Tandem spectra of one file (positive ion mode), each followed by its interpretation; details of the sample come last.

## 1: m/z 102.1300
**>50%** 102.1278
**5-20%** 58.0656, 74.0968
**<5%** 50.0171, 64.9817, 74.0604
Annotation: Assigned ions: 74.0968 C4H12N+, 58.0656 C3H8N+. C6H16N+; most likely C6H15N as [M+H]+. No structure assigned. Likely class: Organonitrogen compounds. Elutes at 11.9 min.
Structure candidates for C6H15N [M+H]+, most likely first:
- Triethylamine, CCN(CC)CC, p=10%
- hexylamine, CCCCCCN, p=8%
- not listed, p=82%

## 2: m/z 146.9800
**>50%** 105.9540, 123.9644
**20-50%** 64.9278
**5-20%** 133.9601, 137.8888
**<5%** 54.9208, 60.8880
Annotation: Likely inorganic or metal-containing ion. Elutes at 11.9 min.

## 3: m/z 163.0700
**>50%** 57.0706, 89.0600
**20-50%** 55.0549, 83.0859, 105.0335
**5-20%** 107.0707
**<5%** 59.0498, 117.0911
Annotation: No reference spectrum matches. Formula candidates: C5H11N2O4+ 0.39. Small ions: 107.0707 C4H11O3+, 89.0600 C4H9O2+. Possible markers: 89.0600 (polyethylene glycol unit). Elutes at 11.9 min.

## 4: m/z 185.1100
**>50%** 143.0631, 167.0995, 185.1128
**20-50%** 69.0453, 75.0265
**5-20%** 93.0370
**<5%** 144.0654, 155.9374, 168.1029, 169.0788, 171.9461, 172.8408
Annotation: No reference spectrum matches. Formula: undetermined. Precursor loses H2O to 167.0995, C3H6 to 143.0631. Small ions: 69.0453 C3H5N2+. Elutes at 12.0 min.

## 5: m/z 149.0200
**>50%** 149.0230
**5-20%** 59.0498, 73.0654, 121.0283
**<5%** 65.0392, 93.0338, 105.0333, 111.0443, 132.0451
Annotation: Peaks explained: 121.0283 C7H5O2+, 93.0338 C6H5O+, 65.0392 C5H5+. The ion is C8H5O3+. Elutes at 12.0 min.

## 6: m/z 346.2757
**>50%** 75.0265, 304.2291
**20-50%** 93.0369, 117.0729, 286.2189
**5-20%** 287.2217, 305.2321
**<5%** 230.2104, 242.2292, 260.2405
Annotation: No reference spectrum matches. Formula candidates: C19H40NO2S+ 0.13. Precursor loses C3H6 to 304.2291. Elutes at 12.0 min.

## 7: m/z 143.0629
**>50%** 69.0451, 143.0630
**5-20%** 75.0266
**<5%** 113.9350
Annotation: Peaks explained: 75.0266 C3H7S+, 69.0451 C3H5N2+. C6H11N2S+; most likely C6H10N2S as [M+H]+. No structure assigned. Likely class: Azoles. Elutes at 12.0 min.
Structure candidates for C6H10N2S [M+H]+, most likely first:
- 3-imidazol-1-ylpropane-1-thiol, SCCCn1ccnc1, p=48%
- 1-imidazol-1-ylpropane-2-thiol, CC(S)Cn1ccnc1, p=3%
- not listed, p=49%

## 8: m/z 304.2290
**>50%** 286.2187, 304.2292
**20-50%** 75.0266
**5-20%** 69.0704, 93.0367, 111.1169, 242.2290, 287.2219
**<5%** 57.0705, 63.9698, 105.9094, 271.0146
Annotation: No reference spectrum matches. Formula candidates: C16H34NO2S+ 0.58. Top candidate: [M+H]+ of C16H33NO2S. Precursor loses H2O to 286.2187. Small ions: 111.1169 C8H15+, 69.0704 C5H9+. Elutes at 12.0 min.

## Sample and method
Organisms in the study include: Bacteria, Fungi
Acquired on: Q Exactive Plus
Study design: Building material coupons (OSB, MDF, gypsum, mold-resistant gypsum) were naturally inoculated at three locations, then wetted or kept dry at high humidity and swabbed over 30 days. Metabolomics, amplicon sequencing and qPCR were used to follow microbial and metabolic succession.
Material: building material coupon swab
Setting: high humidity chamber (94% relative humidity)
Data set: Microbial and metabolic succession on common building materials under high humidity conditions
